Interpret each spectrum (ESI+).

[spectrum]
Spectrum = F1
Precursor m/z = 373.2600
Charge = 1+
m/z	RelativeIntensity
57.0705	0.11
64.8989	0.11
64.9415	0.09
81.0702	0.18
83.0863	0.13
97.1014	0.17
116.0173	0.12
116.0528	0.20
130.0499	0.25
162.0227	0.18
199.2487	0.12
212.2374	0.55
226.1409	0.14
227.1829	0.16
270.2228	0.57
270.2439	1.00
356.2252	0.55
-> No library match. No confident formula. Fragments with one fitting formula: 130.0499 C5H8NO3+, 97.1014 C7H13+, 83.0863 C6H11+, 81.0702 C6H9+, 57.0705 C4H9+. Observed at 6.8 min.

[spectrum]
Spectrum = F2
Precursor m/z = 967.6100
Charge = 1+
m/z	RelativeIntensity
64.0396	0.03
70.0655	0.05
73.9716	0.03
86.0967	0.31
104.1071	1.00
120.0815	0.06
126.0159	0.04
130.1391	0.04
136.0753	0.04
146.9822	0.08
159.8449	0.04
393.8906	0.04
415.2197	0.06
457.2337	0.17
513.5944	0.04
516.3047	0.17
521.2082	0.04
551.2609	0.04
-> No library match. No confident formula. Fragments with one fitting formula: 120.0815 C8H10N+, 104.1071 C5H14NO+, 86.0967 C5H12N+, 70.0655 C4H8N+. Observed at 5.8 min.

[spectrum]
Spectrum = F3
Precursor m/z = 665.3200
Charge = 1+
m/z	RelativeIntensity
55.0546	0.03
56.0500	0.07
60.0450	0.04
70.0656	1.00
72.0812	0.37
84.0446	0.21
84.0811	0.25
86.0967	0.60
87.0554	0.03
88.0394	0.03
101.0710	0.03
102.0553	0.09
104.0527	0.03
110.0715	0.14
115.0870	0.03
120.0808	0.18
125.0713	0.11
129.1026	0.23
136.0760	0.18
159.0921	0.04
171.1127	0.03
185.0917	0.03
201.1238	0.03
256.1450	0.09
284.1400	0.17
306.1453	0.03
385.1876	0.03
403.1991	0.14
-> Tentative composition C27H50N7O8S2+. The selected precursor is its M+1 isotope peak. Confidence 0.70. Observed at 3.1 min.

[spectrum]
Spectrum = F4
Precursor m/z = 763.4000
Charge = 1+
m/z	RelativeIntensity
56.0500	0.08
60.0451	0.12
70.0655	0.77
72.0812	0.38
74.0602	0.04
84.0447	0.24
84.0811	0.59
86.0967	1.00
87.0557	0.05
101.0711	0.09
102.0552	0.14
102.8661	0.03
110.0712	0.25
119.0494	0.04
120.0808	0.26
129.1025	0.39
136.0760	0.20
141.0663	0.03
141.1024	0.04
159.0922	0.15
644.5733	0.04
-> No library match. No confident formula. Fragments with one fitting formula: 159.0922 C10H11N2+, 136.0760 C8H10NO+, 129.1025 C6H13N2O+, 120.0808 C8H10N+, 110.0712 C5H8N3+, 102.0552 C4H8NO2+, 101.0711 C4H9N2O+, 86.0967 C5H12N+, 84.0811 C5H10N+, 84.0447 C4H6NO+, 72.0812 C4H10N+, 70.0655 C4H8N+, 60.0451 C2H6NO+, 56.0500 C3H6N+. Observed at 4.5 min.

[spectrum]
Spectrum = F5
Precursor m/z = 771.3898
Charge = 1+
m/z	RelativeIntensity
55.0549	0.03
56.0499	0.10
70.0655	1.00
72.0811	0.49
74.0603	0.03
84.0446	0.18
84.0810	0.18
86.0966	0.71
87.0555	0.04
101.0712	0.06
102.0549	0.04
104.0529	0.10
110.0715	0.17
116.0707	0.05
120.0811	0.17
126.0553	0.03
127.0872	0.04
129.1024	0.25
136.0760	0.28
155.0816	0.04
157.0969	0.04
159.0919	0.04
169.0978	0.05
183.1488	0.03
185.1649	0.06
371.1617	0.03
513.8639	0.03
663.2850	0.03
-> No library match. No confident formula. Fragments with one fitting formula: 169.0978 C8H13N2O2+, 136.0760 C8H10NO+, 129.1024 C6H13N2O+, 120.0811 C8H10N+, 110.0715 C5H8N3+, 101.0712 C4H9N2O+, 86.0966 C5H12N+, 84.0810 C5H10N+, 84.0446 C4H6NO+, 72.0811 C4H10N+, 70.0655 C4H8N+, 56.0499 C3H6N+. Observed at 3.6 min.

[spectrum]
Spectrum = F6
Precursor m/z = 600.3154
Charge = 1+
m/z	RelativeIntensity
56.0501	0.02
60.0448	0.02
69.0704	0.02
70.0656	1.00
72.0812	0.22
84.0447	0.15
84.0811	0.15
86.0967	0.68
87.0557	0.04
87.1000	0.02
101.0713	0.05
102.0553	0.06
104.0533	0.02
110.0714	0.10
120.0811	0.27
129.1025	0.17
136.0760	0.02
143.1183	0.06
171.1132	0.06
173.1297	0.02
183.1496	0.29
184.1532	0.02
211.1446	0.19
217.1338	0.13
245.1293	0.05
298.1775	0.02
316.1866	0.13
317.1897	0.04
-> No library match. No confident formula. Fragments with one fitting formula: 171.1132 C8H15N2O2+, 143.1183 C7H15N2O+, 129.1025 C6H13N2O+, 120.0811 C8H10N+, 110.0714 C5H8N3+, 102.0553 C4H8NO2+, 101.0713 C4H9N2O+, 86.0967 C5H12N+, 84.0811 C5H10N+, 84.0447 C4H6NO+, 72.0812 C4H10N+, 70.0656 C4H8N+. Observed at 3.3 min.

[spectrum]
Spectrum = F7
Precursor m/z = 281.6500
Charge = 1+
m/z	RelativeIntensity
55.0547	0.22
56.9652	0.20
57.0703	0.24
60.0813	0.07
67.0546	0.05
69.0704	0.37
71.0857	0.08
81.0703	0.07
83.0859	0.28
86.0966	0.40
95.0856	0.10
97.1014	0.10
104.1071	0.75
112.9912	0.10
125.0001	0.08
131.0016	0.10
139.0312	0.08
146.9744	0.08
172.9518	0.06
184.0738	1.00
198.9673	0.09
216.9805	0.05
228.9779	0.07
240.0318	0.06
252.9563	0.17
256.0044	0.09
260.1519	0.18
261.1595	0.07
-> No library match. No confident formula. Fragments with one fitting formula: 81.0703 C6H9+, 71.0857 C5H11+, 69.0704 C5H9+, 67.0546 C5H7+, 60.0813 C3H10N+, 57.0703 C4H9+, 55.0547 C4H7+. Observed at 6.6 min.

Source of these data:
Organism: Mus musculus
Mass spectrometer: Q Exactive
Sample: method: reverse phase C18, positive ESI, Q Exactive; extract: methanol-water (1:1); material: stomach
Dataset: ABX 3D Mouse Plates 1-16
Tags: 3DMouse
